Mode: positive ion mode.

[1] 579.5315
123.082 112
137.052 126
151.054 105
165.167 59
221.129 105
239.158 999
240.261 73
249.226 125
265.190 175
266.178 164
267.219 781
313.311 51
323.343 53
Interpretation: The ion is C37H71O4+. A better scan would help confirm this. It comes off at 72.2 min.

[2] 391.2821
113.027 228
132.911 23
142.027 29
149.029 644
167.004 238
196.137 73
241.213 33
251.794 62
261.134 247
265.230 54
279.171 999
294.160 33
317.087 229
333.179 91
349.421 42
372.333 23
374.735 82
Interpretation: Best ion formula, uncertain: C24H39O4+. A better scan would help confirm this. Much of the strong signal is not assigned to this ion. It comes off at 72.3 min.

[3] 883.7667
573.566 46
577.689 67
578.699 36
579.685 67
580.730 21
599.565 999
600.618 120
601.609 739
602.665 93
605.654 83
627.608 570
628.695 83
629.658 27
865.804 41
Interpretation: The ion is C55H104NaO6+. A better scan would help confirm this. It comes off at 72.3 min.

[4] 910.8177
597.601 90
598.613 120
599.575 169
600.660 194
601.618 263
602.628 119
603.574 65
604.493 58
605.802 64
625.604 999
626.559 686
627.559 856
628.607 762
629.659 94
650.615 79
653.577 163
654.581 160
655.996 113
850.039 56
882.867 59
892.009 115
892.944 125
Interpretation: Best ion formula, uncertain: C59H108NO5+. It comes off at 72.4 min.

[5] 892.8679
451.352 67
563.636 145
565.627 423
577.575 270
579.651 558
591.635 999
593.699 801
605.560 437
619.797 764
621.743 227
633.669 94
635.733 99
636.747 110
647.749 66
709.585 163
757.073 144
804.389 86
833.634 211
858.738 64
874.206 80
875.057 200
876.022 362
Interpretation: Best ion formula, uncertain: C57H114NO5+. A better scan would help confirm this. It comes off at 72.4 min.

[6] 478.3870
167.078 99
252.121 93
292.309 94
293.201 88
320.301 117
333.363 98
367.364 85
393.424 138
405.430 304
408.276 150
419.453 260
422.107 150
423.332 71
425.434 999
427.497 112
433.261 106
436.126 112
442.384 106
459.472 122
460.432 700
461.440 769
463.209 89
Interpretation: Best ion formula, uncertain: C29H52NO4+. A better scan would help confirm this. It comes off at 72.5 min.

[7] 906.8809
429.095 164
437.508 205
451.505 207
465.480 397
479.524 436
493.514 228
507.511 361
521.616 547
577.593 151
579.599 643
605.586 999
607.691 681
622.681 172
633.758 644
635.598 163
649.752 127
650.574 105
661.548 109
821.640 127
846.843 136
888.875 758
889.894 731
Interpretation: Best ion formula, uncertain: C58H116NO5+. It comes off at 72.6 min.

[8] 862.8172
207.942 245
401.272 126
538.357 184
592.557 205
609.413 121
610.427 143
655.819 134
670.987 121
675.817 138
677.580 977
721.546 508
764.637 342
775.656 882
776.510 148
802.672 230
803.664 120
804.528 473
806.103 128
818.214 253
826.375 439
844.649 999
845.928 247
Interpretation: Best ion formula, uncertain: C55H108NO5+. A better scan would help confirm this. Much of the strong signal is not assigned to this ion. It comes off at 72.7 min.

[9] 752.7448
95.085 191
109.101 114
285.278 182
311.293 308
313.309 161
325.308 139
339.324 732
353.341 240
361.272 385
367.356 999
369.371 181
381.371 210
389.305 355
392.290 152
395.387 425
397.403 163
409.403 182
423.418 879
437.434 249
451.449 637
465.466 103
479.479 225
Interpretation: Best ion formula, uncertain: C48H98NO4+. Estimated probability 0.70. It comes off at 72.7 min.
Peaks:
- 95.085 C7H11+
- 109.101 C8H13+
- 285.278 C18H37O2+
- 311.293 C20H39O2+
- 313.309 C20H41O2+
- 325.308 C21H41O2+
- 339.324 C22H43O2+
- 353.341 C23H45O2+
- 367.356 C24H47O2+
- 369.371 C24H49O2+
- 381.371 C25H49O2+
- 395.387 C26H51O2+
- 397.403 C26H53O2+
- 409.403 C27H53O2+
- 423.418 C28H55O2+
- 437.434 C29H57O2+
- 451.449 C30H59O2+
- 465.466 C31H61O2+

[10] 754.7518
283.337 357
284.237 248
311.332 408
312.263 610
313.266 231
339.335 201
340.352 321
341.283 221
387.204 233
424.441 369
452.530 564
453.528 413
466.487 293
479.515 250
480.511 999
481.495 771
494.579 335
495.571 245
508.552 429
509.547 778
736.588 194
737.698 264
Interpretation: Best ion formula, uncertain: C48H98NO4+. The selected precursor is its M+2 isotope peak. It comes off at 72.9 min.

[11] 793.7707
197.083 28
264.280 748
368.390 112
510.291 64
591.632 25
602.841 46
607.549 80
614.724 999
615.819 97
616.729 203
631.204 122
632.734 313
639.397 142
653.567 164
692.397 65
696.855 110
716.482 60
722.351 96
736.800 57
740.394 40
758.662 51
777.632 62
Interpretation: Best ion formula, uncertain: C50H101N2O4+. A better scan would help confirm this. It comes off at 72.9 min.

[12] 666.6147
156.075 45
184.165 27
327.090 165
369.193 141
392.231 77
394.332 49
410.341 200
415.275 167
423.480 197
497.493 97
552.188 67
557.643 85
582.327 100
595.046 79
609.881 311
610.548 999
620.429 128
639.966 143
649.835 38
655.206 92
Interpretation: Best ion formula, uncertain: C45H80NO2+. A better scan would help confirm this. It comes off at 73.0 min.

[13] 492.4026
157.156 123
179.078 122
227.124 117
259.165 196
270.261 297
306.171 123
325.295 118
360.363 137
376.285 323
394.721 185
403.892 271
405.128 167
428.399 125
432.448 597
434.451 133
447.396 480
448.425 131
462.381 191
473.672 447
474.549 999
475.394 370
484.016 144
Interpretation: Best ion formula, uncertain: C30H54NO4+. A better scan would help confirm this. It comes off at 73.1 min.

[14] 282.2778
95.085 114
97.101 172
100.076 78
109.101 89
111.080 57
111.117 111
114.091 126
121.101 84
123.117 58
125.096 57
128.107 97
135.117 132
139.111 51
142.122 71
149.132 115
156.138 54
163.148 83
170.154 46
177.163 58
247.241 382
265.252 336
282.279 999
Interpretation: A weak lead: FA 18:1 amide, C18H35NO, [M+H]+. Estimated probability 0.53. It comes off at 73.1 min.
Peaks:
- 95.085 C7H11+
- 97.101 C7H13+
- 100.076 C5H10NO+
- 109.101 C8H13+
- 111.080 C7H11O+
- 111.117 C8H15+
- 114.091 C6H12NO+
- 121.101 C9H13+
- 123.117 C9H15+
- 125.096 C8H13O+
- 128.107 C7H14NO+
- 135.117 C10H15+
- 139.111 C9H15O+
- 142.122 C8H16NO+
- 149.132 C11H17+
- 156.138 C9H18NO+
- 170.154 C10H20NO+
- 247.241 C18H31+ (H2O + NH3 lost)
- 265.252 C18H33O+ (NH3 lost)
- 282.279 C18H36NO+ (precursor)

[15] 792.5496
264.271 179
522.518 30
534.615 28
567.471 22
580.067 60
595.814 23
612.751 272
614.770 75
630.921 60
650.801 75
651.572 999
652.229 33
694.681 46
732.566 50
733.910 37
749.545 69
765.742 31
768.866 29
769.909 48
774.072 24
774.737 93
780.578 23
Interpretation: Probably PA 42:7, C45H75O8P, as [M+NH4]+. Estimated probability 0.74. It comes off at 73.2 min.
Peaks:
- 651.572 C44H75O3+
- 749.545 C44H78O7P+ (HNCO lost)

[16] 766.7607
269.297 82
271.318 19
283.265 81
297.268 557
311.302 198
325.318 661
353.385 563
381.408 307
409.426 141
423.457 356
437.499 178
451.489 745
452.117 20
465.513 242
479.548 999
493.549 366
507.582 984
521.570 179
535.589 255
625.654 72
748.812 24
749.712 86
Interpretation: Best ion formula, uncertain: C49H100NO4+. A better scan would help confirm this. It comes off at 73.2 min.

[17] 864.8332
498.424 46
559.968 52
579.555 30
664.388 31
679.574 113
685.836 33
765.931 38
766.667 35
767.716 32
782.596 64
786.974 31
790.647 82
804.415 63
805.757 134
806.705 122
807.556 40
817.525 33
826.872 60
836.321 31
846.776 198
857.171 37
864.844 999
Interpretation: Best ion formula, uncertain: C55H110NO5+. A better scan would help confirm this. It comes off at 73.2 min.

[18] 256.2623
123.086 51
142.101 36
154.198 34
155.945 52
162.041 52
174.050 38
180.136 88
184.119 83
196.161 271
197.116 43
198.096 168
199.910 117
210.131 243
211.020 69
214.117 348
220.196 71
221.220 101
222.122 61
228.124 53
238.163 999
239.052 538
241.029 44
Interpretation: Best ion formula, uncertain: C16H34NO+. It comes off at 73.3 min.

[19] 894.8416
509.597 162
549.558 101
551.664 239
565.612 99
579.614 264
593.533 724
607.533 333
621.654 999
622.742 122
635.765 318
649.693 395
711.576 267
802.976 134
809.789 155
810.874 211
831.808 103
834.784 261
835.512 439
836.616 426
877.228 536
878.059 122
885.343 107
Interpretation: Best ion formula, uncertain: C56H112NO6+. A better scan would help confirm this. It comes off at 73.3 min.

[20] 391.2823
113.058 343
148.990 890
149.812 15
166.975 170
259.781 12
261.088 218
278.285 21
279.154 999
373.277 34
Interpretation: Likely formula C24H38O4 ([M+H]+, ion C24H39O4+). Much of the strong signal is not assigned to this ion. It comes off at 73.4 min.

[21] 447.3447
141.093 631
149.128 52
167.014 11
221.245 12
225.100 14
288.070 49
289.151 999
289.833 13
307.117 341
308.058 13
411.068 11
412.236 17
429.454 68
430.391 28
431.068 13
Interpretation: Best ion formula, uncertain: C28H47O4+. A better scan would help confirm this. Much of the strong signal is not assigned to this ion. It comes off at 73.4 min.

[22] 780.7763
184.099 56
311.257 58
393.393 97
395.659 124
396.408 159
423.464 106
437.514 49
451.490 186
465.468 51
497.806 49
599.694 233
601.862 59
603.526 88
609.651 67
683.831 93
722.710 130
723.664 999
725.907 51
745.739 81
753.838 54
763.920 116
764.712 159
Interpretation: Best ion formula, uncertain: C50H102NO4+. A better scan would help confirm this. Much of the strong signal is not assigned to this ion. It comes off at 73.4 min.

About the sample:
Organism or sample type: Mus musculus
MS platform: LTQ Orbitrap Velos
Preparation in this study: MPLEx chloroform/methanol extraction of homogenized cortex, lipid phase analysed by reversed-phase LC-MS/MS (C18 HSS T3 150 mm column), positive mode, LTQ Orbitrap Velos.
Run details: material: brain cortex; extract: MPLEx chloroform/methanol, lipid phase; treatment: mock (PBS); strain: C57BL/6J; time: 2 days; method: LC-MS/MS lipidomics, positive mode, C18 150 mm
Data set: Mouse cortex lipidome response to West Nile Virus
